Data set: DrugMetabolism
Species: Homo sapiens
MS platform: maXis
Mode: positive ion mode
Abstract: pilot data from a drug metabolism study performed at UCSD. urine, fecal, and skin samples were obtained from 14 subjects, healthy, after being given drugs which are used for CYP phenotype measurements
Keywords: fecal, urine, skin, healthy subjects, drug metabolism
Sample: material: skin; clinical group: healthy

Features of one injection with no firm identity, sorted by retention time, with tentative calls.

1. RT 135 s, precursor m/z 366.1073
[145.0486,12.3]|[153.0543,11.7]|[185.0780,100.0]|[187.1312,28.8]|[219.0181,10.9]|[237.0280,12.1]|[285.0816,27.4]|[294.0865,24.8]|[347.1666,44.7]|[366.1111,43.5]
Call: Best ion formula, uncertain: C16H20N3O5S+. Another ion of the same compound would help confirm this. Estimated probability 0.52.
Peaks: 145.0486: C6H9O4+; 153.0543: C8H9O3+; 366.1111: C16H20N3O5S+ precursor

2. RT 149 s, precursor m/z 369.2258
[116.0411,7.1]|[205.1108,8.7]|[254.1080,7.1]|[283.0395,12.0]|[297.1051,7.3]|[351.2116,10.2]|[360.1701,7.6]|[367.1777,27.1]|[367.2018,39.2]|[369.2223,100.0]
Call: Mass differences fit H2O to 351.2116. No formula scored well. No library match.

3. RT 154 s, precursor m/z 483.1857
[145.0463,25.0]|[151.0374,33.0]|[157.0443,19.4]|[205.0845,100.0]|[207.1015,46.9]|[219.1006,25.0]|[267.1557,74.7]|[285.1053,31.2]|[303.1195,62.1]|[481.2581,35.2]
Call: Mass differences fit C6H12O6 to 303.1195. No formula scored well. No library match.
